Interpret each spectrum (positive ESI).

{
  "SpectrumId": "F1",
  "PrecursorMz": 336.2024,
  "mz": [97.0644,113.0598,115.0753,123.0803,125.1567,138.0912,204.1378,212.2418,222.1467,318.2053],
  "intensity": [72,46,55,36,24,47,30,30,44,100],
  "label": ["C6H9O+","C6H9O2+","C6H11O2+","C8H11O+","","C8H12NO+","C13H18NO+","","",""]
}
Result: Tentative composition C15H30NO7+. This ion alone may not settle the call. RT 2.2 min.

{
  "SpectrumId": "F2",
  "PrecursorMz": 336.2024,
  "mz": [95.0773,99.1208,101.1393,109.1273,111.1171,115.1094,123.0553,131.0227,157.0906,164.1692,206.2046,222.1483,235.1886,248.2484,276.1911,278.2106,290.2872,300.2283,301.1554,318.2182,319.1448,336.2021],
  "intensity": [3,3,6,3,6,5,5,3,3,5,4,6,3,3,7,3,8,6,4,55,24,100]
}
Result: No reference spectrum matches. No formula scored well. Fragments with one fitting formula: 123.0553 C6H7N2O+, 111.1171 C8H15+. RT 2.2 min.

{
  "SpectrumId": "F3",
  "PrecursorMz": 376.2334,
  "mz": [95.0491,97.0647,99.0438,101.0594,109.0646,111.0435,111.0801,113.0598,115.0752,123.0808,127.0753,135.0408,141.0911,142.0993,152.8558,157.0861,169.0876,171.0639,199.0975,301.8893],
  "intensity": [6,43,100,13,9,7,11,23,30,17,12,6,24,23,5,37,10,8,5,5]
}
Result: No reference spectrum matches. Tentative formulas, best first: C18H34NO7+ (score 0.63, explains 81%). If C18H34NO7+: main product ions: 199.0975 C10H15O4+, 157.0861 C8H13O3+, 141.0911 C8H13O2+, 127.0753 C7H11O2+, 123.0808 C8H11O+, 115.0752 C6H11O2+, 113.0598 C6H9O2+, 111.0801 C7H11O+, 111.0435 C6H7O2+, 109.0646 C7H9O+, 101.0594 C5H9O2+, 99.0438 C5H7O2+, 97.0647 C6H9O+, 95.0491 C6H7O+. RT 2.2 min.

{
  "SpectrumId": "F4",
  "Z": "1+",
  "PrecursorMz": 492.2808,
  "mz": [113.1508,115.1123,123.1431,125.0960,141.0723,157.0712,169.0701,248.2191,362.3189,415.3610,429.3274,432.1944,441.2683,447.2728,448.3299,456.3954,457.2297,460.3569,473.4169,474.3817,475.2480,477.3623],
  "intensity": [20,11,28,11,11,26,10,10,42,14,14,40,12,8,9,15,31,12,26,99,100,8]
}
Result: Composition C23H42NO10+; not identified further. A better scan would help confirm this. RT 2.3 min.

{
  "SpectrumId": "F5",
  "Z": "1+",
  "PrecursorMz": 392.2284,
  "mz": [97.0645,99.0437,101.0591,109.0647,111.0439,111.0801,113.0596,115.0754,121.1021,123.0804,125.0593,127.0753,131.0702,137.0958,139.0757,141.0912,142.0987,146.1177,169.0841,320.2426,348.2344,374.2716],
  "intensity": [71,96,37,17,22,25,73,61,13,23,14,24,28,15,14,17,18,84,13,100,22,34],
  "label": ["C6H9O+","C5H7O2+","C5H9O2+","C7H9O+","C6H7O2+","C7H11O+","C6H9O2+","C6H11O2+","C9H13+","C8H11O+","C7H9O2+","C7H11O2+","C6H11O3+","C9H13O+","C8H11O2+","C8H13O2+","","","","C16H34NO5+ loss of C2O3","",""]
}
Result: Tentative composition C18H34NO8+. A better scan would help confirm this. RT 2.4 min.

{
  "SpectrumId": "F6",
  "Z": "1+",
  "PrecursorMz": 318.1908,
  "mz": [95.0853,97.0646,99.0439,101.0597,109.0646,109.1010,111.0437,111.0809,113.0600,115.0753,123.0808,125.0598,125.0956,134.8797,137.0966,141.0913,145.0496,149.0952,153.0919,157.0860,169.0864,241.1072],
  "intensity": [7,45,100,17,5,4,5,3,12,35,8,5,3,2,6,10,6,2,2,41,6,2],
  "label": ["C7H11+","C6H9O+","C5H7O2+","C5H9O2+","C7H9O+","C8H13+","C6H7O2+","","C6H9O2+","C6H11O2+","C8H11O+","C7H9O2+","","","C9H13O+","C8H13O2+","C6H9O4+","","","C8H13O3+","C9H13O3+",""]
}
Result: Ion C15H28NO6+, likely [M+NH4]+ of C15H24O6; structure open. RT 2.2 min.
Possible structures for C15H24O6 [M+NH4]+ (probability): CC=COC1C(C2COC(C)(C)O2)OC2OC(C)(C)OC21, p=11% | none of these, p=89%

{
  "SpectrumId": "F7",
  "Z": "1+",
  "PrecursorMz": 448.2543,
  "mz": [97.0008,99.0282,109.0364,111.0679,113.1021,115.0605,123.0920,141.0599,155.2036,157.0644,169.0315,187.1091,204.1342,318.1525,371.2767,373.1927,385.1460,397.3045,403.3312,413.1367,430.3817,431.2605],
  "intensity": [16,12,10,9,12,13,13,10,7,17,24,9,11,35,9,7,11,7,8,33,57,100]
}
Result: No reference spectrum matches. No formula scored well. Fragments with one fitting formula: 123.0920 C7H11N2+. RT 2.4 min.

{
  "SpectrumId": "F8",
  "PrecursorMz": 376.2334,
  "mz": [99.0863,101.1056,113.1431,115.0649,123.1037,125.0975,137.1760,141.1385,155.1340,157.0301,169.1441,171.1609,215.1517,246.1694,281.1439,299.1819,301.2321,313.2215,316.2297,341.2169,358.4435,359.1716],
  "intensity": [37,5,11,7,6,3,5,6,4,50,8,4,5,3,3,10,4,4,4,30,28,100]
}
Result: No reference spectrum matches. No formula scored well. Fragments with one fitting formula: 169.1441 C8H17N4+, 141.1385 C8H17N2+. RT 2.2 min.

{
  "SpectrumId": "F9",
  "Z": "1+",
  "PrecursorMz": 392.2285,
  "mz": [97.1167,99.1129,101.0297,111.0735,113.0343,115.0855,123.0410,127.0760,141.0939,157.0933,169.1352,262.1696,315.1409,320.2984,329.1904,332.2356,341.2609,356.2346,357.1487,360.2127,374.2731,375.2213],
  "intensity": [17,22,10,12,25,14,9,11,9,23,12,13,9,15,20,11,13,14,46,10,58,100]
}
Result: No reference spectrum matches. No formula scored well. Fragments with one fitting formula: 127.0760 C7H11O2+, 113.0343 C4H5N2O2+. RT 2.3 min.

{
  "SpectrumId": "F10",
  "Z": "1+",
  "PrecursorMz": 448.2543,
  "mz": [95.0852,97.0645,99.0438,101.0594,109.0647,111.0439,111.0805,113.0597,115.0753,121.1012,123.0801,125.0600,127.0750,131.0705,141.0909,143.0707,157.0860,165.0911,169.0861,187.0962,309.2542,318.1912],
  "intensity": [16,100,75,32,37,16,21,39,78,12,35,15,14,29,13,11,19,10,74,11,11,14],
  "label": ["C7H11+","C6H9O+","C5H7O2+","C5H9O2+","C7H9O+","C6H7O2+","C7H11O+","C6H9O2+","C6H11O2+","C9H13+","C8H11O+","C7H9O2+","C7H11O2+","C6H11O3+","C8H13O2+","C7H11O3+","C8H13O3+","C10H13O2+","C9H13O3+","C9H15O4+","","C15H28NO6+"]
}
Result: Tentative composition C21H38NO9+. RT 2.4 min.

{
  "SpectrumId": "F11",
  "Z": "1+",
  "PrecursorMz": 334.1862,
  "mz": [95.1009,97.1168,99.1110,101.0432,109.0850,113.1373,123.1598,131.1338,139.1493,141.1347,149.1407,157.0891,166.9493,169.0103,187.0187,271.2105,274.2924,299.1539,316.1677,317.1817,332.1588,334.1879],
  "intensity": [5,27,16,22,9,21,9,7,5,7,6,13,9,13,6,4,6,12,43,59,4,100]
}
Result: Composition C15H28NO7+; not identified further. A better scan would help confirm this. RT 2.4 min.

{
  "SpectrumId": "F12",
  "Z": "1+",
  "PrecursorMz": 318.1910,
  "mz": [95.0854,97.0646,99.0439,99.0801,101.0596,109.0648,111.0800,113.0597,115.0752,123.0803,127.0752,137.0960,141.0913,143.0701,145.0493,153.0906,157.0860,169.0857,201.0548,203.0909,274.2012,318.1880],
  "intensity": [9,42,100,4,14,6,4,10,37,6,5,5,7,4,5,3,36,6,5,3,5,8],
  "label": ["C7H11+","C6H9O+","C5H7O2+","","C5H9O2+","C7H9O+","C7H11O+","C6H9O2+","C6H11O2+","C8H11O+","C7H11O2+","C9H13O+","C8H13O2+","C7H11O3+","C6H9O4+","","C8H13O3+","C9H13O3+","","","C14H28NO4+ loss of CO2","precursor"]
}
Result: Ion C15H28NO6+, likely [M+NH4]+ of C15H24O6; structure open. RT 2.4 min.
Possible structures for C15H24O6 [M+NH4]+ (probability): CC=COC1C(C2COC(C)(C)O2)OC2OC(C)(C)OC21, p=11% | none of these, p=89%

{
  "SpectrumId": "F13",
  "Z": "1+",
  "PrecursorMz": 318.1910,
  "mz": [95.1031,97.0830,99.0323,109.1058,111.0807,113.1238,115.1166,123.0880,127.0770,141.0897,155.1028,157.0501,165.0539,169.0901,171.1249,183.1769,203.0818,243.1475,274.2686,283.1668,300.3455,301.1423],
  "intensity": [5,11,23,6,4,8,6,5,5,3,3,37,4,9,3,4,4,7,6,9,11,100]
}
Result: Composition C15H28NO6+; not identified further. A better scan would help confirm this. Some main peaks are unassigned, so the spectrum may be mixed. RT 2.4 min.

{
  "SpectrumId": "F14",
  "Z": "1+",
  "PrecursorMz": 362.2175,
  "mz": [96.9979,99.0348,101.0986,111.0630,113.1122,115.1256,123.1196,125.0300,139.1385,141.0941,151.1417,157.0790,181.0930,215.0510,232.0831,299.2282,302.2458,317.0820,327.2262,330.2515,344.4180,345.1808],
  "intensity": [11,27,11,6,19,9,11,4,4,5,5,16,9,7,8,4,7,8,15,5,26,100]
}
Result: Composition C17H32NO7+; not identified further. A better scan would help confirm this. RT 2.4 min.

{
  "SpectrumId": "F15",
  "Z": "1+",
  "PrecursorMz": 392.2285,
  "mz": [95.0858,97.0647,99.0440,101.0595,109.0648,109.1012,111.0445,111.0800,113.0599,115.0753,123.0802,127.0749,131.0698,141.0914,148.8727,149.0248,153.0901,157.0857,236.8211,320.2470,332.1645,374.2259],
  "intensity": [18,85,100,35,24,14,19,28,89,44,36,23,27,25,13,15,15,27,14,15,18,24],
  "label": ["C7H11+","C6H9O+","C5H7O2+","C5H9O2+","C7H9O+","C8H13+","C6H7O2+","C7H11O+","C6H9O2+","C6H11O2+","C8H11O+","C7H11O2+","C6H11O3+","C8H13O2+","","","C9H13O2+","C8H13O3+","","","",""]
}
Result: Tentative composition C18H34NO8+. RT 2.2 min.

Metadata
Instrument: LTQ Velos ETD
Run type: pooled QC
Method: LC-MS/MS lipidomics positive mode
Data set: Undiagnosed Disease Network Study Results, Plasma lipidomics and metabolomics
